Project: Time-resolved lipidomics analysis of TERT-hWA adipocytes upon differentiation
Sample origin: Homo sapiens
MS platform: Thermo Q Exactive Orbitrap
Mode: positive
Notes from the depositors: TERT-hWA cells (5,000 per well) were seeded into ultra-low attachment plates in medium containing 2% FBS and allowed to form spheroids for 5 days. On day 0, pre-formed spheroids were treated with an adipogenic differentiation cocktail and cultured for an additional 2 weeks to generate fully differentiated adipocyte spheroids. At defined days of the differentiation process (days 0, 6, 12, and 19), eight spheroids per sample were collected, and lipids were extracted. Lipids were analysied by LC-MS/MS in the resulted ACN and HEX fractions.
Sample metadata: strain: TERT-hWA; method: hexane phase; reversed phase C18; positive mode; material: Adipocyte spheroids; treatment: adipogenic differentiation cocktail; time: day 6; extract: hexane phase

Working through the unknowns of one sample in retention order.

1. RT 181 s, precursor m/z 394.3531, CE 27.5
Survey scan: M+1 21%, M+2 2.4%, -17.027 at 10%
195.123 [97](C8H19O5+) 177.113 [17] 163.097 [9](C7H15O4+) 156.994 [7] 151.097 [14](C6H15O4+) 149.118 [11](C7H17O3+) 133.086 [70] 107.071 [23](C4H11O3+) 97.007 [24] 89.060 [100] 85.102 [10](C6H13+) 82.946 [11] 80.949 [44] 71.086 [22](C5H11+)
ID: C21H48NO5+; most likely C21H44O5 as [M+NH4]+. No structure assigned. Class: Organooxygen compounds.
Ranked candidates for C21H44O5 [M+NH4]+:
- 2-[2-[2-(2-tridecoxyethoxy)ethoxy]ethoxy]ethanol, CCCCCCCCCCCCCOCCOCCOCCOCCO, p=0.23
- CCCCCCCCCCCC(C)OCCOCCOCCOCCO (in silico), p=0.04
- none of these, p=0.73

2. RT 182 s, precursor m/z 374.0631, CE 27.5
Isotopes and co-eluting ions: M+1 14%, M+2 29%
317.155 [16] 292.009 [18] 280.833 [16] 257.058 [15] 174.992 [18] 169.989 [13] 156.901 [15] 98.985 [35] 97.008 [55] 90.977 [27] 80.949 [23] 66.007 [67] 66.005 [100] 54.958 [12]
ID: Likely inorganic or metal-containing ion. A better scan would help confirm this.

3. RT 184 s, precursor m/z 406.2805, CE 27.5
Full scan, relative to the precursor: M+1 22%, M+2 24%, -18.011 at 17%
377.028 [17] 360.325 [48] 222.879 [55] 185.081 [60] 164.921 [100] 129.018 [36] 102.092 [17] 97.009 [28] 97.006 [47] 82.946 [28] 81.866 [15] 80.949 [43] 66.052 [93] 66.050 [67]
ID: Ion formula probably C20H40NO7+. The call may need more than this one scan. Much of the strong signal is not assigned to this ion.

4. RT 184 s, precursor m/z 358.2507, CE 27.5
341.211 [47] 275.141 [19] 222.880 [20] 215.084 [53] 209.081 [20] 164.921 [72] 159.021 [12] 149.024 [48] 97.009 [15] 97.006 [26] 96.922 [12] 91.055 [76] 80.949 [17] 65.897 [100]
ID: Fragments with one fitting formula: 149.024 C8H5O3+, 91.055 C7H7+. No formula scored well. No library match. The spectrum may be mixed.

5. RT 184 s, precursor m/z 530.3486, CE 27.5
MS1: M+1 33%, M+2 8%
472.695 [7] 298.895 [8] 189.113 [15](C9H17O4+) 171.102 [29](C9H15O3+) 153.091 [11](C9H13O2+) 149.096 [24](C10H13O+) 133.102 [100](C10H13+) 117.055 [13](C5H9O3+) 97.009 [13] 90.016 [7] 85.065 [9](C5H9O+) 80.948 [10] 66.007 [21] 66.005 [60]
ID: Ion formula probably C31H48NO6+.

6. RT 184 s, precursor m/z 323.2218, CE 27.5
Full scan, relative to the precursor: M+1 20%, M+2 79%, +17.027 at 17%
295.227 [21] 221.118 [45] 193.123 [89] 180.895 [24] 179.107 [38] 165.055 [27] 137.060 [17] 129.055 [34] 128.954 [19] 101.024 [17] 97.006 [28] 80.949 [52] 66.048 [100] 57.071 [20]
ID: Losses from the precursor: CO to 295.227. Fragments with one fitting formula: 129.055 C6H9O3+, 101.024 C4H5O3+. No formula scored well. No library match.

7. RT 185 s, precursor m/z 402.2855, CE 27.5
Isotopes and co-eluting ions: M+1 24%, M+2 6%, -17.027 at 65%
292.300 [9] 283.264 [100](C18H35O2+) 255.123 [13] 252.950 [9] 241.107 [11] 199.060 [22](C9H11O5+) 181.050 [48](C9H9O4+) 164.921 [15] 127.113 [21](C8H15O+) 97.006 [16] 90.977 [37] 82.945 [29] 80.949 [64] 74.941 [9]
ID: Ion formula probably C21H40NO6+.

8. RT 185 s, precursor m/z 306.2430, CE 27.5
306.243 [24](precursor) 219.175 [100](C15H23O+) 167.128 [4] 164.921 [33] 107.967 [5] 107.071 [25] 99.117 [4] 97.007 [4] 89.060 [9] 88.076 [21](C4H10NO+) 85.102 [30](C6H13+) 73.066 [4](C4H9O+) 71.086 [39](C5H11+) 57.071 [39](C4H9+)
ID: Ion formula probably C19H32NO2+. The spectrum may be mixed.

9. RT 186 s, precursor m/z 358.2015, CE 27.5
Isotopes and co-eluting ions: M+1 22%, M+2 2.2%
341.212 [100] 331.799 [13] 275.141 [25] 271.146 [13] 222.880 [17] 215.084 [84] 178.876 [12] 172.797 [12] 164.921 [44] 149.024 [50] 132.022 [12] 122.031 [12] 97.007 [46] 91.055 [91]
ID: Ion formula probably C21H28NO4+. The call may need more than this one scan. Much of the strong signal is not assigned to this ion.

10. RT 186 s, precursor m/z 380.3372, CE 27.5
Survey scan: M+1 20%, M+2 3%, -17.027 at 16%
363.312 [12](C20H43O5+) 195.123 [49](C8H19O5+) 177.112 [13] 151.097 [9](C6H15O4+) 149.118 [14](C7H17O3+) 133.086 [58] 107.071 [11](C4H11O3+) 97.007 [15] 90.977 [7] 89.060 [100] 85.102 [24](C6H13+) 80.949 [12] 71.086 [22](C5H11+) 57.071 [30](C4H9+)
ID: [M+NH4]+ of C20H42O5; a weak lead is 3,6,9,12-Tetraoxatetracosan-1-ol, CCCCCCCCCCCCOCCOCCOCCOCCO or something close to it.
Ranked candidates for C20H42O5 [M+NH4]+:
- 3,6,9,12-Tetraoxatetracosan-1-ol, CCCCCCCCCCCCOCCOCCOCCOCCO, p=0.58
- 2-[2-[2-(2-dodecan-2-yloxyethoxy)ethoxy]ethoxy]ethanol, CCCCCCCCCCC(C)OCCOCCOCCOCCO, p=0.15
- none of these, p=0.27

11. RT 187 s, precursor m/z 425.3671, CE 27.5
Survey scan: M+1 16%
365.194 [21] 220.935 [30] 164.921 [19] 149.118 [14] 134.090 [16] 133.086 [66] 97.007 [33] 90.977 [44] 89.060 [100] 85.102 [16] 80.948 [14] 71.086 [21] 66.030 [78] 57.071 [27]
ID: Composition C22H50NO6+; not identified further. The selected precursor is its M+1 isotope peak.

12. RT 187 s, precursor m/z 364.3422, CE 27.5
306.852 [43] 252.051 [12] 179.092 [28] 164.921 [21] 151.097 [36](C6H15O4+) 133.086 [14] 119.071 [9](C5H11O3+) 117.055 [100](C5H9O3+) 97.007 [16] 90.977 [27] 89.060 [49] 85.102 [10](C6H13+) 80.949 [21] 57.071 [15](C4H9+)
ID: Ion formula probably C20H46NO4+. A better scan would help confirm this. The spectrum may be mixed.
Ranked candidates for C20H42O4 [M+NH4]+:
- 2-[2-(2-tetradecoxyethoxy)ethoxy]ethanol, CCCCCCCCCCCCCCOCCOCCOCCO, p=0.28
- none of these, p=0.72

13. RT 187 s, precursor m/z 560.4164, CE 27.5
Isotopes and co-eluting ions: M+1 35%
306.852 [6] 285.171 [6](C15H25O5+) 179.107 [14](C11H15O2+) 175.097 [24](C8H15O4+) 135.081 [14](C9H11O+) 133.086 [9] 131.071 [46](C6H11O3+) 97.007 [14] 89.060 [9] 87.045 [100](C4H7O2+) 85.102 [9](C6H13+) 71.086 [16](C5H11+) 59.050 [9](C3H7O+) 57.071 [10](C4H9+)
ID: Ion formula probably C30H58NO8+.

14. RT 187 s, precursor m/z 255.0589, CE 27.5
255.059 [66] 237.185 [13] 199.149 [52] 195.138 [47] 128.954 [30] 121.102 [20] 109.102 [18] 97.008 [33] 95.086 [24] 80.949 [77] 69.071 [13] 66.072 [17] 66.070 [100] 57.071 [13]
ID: No formula scored well. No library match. The spectrum may be mixed.

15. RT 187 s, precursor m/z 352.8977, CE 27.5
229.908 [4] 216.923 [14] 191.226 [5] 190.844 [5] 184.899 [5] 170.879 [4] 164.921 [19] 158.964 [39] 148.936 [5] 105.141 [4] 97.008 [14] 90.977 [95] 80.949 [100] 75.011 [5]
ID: Likely inorganic or metal-containing ion.

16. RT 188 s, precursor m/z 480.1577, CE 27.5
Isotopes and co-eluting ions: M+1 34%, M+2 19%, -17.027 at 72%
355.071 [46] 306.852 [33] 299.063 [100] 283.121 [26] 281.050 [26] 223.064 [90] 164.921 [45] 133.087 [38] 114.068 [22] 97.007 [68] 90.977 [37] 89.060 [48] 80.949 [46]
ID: Fragments with one fitting formula: 133.087 C6H13O3+, 89.060 C4H9O2+. No formula scored well. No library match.

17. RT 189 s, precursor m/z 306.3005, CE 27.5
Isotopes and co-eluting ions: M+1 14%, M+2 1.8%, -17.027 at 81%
219.175 [100] 167.128 [8] 164.921 [62] 113.133 [8](C8H17+) 107.071 [51](C4H11O3+) 99.117 [12](C7H15+) 97.006 [9] 91.055 [8] 90.977 [8] 89.060 [21] 88.076 [23] 85.102 [62](C6H13+) 71.086 [65](C5H11+) 57.071 [62](C4H9+)
ID: Ion formula probably C17H40NO3+.

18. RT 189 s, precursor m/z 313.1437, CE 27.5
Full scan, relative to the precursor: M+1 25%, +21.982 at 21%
275.141 [3] 215.084 [9] 209.081 [5](C11H13O4+) 191.071 [4](C11H11O3+) 159.021 [13] 149.024 [28](C8H5O3+) 97.007 [6] 91.055 [100](C7H7+) 80.949 [3] 59.050 [4](C3H7O+) 57.071 [3]
ID: Likely Benzyl butyl phthalate, CCCCOC(=O)c1ccccc1C(=O)OCc1ccccc1 or a close isomer (C19H20O4, [M+H]+). Class: Benzene and substituted derivatives.
Ranked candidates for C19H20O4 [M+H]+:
- Benzyl butyl phthalate, CCCCOC(=O)c1ccccc1C(=O)OCc1ccccc1, p=0.83
- none of these, p=0.17

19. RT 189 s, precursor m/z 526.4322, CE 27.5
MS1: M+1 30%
327.202 [10](C14H31O8+) 216.923 [9] 177.112 [23] 175.097 [18](C8H15O4+) 149.118 [15](C7H17O3+) 133.086 [100] 131.071 [18](C6H11O3+) 107.071 [7](C4H11O3+) 103.076 [11](C5H11O2+) 97.008 [8] 89.060 [92] 87.045 [40](C4H7O2+) 85.102 [9](C6H13+) 80.949 [10]
ID: [M+NH4]+ of C27H56O8; a weak lead is CCCCCCCCCCCCCOCCOCCOCCOCCOCCOCCOCCO or something close to it.
Ranked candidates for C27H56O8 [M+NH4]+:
- CCCCCCCCCCCCCOCCOCCOCCOCCOCCOCCOCCO, p=0.63
- CC(C)CCCCCCCCCCOCCOCCOCCOCCOCCOCCOCCO, p=0.04
- none of these, p=0.33

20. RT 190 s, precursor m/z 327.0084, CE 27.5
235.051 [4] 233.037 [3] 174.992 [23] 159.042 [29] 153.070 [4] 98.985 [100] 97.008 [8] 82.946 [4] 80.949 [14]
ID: Ion formula probably C9H19Cl3O4P+. The spectrum may be mixed.

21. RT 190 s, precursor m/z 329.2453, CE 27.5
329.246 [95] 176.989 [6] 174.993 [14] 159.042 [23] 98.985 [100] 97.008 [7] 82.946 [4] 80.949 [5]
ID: Tentative formulas, best first: C20H34NaO2+, score 0.09. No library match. The spectrum may be mixed.

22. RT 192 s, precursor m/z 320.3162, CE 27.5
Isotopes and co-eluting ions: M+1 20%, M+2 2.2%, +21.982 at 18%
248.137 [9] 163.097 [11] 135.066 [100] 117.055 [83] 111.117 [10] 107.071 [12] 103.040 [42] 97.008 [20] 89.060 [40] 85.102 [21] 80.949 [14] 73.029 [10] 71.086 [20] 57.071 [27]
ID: Ion formula probably C18H42NO3+. A better scan would help confirm this.

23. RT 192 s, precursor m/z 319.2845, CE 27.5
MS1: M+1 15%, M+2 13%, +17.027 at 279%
151.097 [21](C6H15O4+) 149.118 [11](C7H17O3+) 133.086 [20] 107.071 [11](C4H11O3+) 97.008 [15] 89.060 [100] 87.081 [12](C5H11O+) 85.102 [25](C6H13+) 80.949 [5] 71.086 [30](C5H11+) 69.071 [8](C5H9+) 66.007 [25] 66.005 [17] 57.071 [34](C4H9+)
ID: C18H39O4+; most likely C18H38O4 as [M+H]+. No structure assigned.
Ranked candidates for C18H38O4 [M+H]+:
- Triethylene Glycol Monododecyl Ether, CCCCCCCCCCCCOCCOCCOCCO, p=0.30
- none of these, p=0.70

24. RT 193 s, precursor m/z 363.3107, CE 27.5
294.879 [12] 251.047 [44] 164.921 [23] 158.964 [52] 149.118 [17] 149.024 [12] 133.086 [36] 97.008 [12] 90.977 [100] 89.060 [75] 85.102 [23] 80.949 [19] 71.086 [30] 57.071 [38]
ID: Ion formula probably C20H43O5+. Much of the strong signal is not assigned to this ion. The spectrum may be mixed.

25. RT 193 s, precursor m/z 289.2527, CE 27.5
220.935 [15] 191.180 [100](C14H23+) 167.128 [5] 164.921 [6] 154.087 [6] 107.071 [22] 97.009 [4] 95.086 [4](C7H11+) 90.977 [93] 89.060 [27] 85.102 [50](C6H13+) 71.086 [70](C5H11+) 69.071 [5](C5H9+) 57.071 [78](C4H9+)
ID: Ion formula probably C20H33O+. The spectrum may be mixed.

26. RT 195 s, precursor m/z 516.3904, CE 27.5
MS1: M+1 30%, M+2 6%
275.238 [12](C19H31O+) 241.144 [23](C13H21O4+) 179.107 [26](C11H15O2+) 175.097 [14](C8H15O4+) 135.080 [26](C9H11O+) 133.086 [20] 131.071 [67](C6H11O3+) 97.008 [17] 89.060 [19] 87.045 [100](C4H7O2+) 85.102 [28](C6H13+) 71.086 [40](C5H11+) 59.050 [11](C3H7O+) 57.071 [18](C4H9+)
ID: Ion formula probably C28H54NO7+.

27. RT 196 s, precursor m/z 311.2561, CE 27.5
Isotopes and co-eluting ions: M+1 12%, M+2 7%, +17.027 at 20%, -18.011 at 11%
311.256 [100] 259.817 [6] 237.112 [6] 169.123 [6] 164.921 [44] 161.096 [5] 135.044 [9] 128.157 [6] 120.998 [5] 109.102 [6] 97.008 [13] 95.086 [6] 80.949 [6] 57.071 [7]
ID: Composition C17H36NaO3+; not identified further. This ion alone may not settle the call.

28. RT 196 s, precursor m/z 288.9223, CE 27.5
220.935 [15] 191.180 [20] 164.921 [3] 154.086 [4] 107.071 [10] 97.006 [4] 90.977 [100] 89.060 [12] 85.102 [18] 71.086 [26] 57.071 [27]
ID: Likely inorganic or metal-containing ion. A better scan would help confirm this. The spectrum may be mixed.

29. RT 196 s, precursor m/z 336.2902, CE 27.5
319.284 [5] 151.097 [72] 149.117 [12] 133.086 [31] 107.071 [12] 99.117 [7](C7H15+) 90.977 [5] 89.060 [100] 85.102 [24](C6H13+) 82.946 [6] 80.949 [17] 71.086 [29](C5H11+) 69.071 [5](C5H9+) 57.071 [29](C4H9+)
ID: C21H38NO2+; most likely C21H34O2 as [M+NH4]+. No structure assigned. The spectrum may be mixed.
